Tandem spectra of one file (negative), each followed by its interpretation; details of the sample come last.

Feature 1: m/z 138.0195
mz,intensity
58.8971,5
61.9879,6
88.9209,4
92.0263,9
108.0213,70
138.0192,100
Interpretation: Ion C6H4NO3-, likely [M-H]- of C6H5NO3; structure open. Eluted at 464 s. Collision energy 35.

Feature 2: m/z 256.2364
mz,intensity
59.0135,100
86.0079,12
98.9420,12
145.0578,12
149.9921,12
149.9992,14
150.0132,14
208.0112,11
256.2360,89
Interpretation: Ion C16H31O2-, likely [M-H]- of C16H32O2; structure open. The selected precursor is its M+1 isotope peak. (p = 0.78). Eluted at 464 s. Collision energy 35.

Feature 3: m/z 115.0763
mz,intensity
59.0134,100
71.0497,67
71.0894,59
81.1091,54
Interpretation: Ion C6H11O2-, likely [M-H]- of C6H12O2; structure open. (p = 0.77) The spectrum may be mixed. Eluted at 465 s. Collision energy 35.
Peak assignments: 71.0497 = C4H7O- (loss of C2H4O) | 59.0134 = C2H3O2- (loss of C4H8)
Chance of each structure for C6H12O2 [M-H]-: Butyl acetate, CCCCOC(C)=O 0.46 | Isobutyl acetate, CC(=O)OCC(C)C 0.05 | not listed 0.49

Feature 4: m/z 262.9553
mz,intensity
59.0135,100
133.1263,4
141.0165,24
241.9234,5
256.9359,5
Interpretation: Probably not a sample metabolite as such: salt cluster ion, C4H6O8ClNa2-. A better scan would help confirm this. (p = 0.95). Eluted at 463 s. Collision energy 35.

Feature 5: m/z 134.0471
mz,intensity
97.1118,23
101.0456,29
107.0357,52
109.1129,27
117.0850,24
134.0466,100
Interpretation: Ion formula probably C5H4N5-. Eluted at 465 s. Collision energy 35.

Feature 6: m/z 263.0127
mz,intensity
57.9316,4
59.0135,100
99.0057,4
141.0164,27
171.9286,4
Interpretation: Probably not a sample metabolite as such: salt cluster ion, C6H10O7Na3-. (p = 0.97) The spectrum may be mixed. Eluted at 461 s. Collision energy 35.

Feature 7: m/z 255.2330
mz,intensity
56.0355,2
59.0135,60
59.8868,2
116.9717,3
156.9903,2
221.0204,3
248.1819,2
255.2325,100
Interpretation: Ion C16H31O2-, likely [M-H]- of C16H32O2; structure open. Class: Fatty Acyls. A better scan would help confirm this. (p = 0.88). Eluted at 462 s. Collision energy 35.
Peak assignments: 255.2325 = C16H31O2- (precursor) | 59.0135 = C2H3O2-
Chance of each structure for C16H32O2 [M-H]-: Palmitic acid, CCCCCCCCCCCCCCCC(=O)O 0.30 | Tetradecyl acetate, CCCCCCCCCCCCCCOC(C)=O 0.06 | not listed 0.64

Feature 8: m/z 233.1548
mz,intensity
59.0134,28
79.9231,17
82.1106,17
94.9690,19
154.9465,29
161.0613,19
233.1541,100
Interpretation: Ion formula probably C15H21O2-. Eluted at 465 s. Collision energy 35.

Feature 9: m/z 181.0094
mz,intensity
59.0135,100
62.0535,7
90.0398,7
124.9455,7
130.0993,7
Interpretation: Probably not a sample metabolite as such: salt cluster ion, C4H7O5Na2-. A better scan would help confirm this. (p = 0.95). Eluted at 461 s. Collision energy 35.

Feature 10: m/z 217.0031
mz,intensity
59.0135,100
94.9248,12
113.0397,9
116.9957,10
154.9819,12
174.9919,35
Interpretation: Neutral losses: C2H2O to 174.9919. Eluted at 463 s. Collision energy 35.

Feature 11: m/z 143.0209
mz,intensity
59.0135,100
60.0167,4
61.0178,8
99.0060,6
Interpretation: Ion formula probably C3H3N4O3-. (p = 0.58) The spectrum may be mixed. Eluted at 465 s. Collision energy 35.

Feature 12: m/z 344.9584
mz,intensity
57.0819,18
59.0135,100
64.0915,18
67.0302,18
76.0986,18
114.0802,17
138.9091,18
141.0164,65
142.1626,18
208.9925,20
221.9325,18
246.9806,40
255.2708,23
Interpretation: Neutral losses: H3PO4 to 246.9806. Eluted at 465 s. Collision energy 35.

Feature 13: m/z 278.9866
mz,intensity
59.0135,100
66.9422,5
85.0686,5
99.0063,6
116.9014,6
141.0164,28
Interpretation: Probably not a sample metabolite as such: salt cluster ion, C4H10O9PNa2-. (p = 0.97) The spectrum may be mixed. Eluted at 465 s. Collision energy 35.

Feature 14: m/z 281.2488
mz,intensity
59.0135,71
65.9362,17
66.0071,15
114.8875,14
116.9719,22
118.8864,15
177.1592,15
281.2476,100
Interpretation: Ion formula probably C18H33O2-. Eluted at 464 s. Collision energy 35.

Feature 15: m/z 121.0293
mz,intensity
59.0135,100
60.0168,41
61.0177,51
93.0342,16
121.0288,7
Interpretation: Ion C7H5O2-, likely [M-H]- of C7H6O2; structure open. Eluted at 463 s. Collision energy 35.

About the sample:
Organism or sample type: Vibrio cholerae
Acquired on: Thermo Fusion Orbitrap
Run details: method: hilic neg; material: bacterial cells; strain: N16961 background; sample source: Bacterial origin; factor: mutanat
Dataset: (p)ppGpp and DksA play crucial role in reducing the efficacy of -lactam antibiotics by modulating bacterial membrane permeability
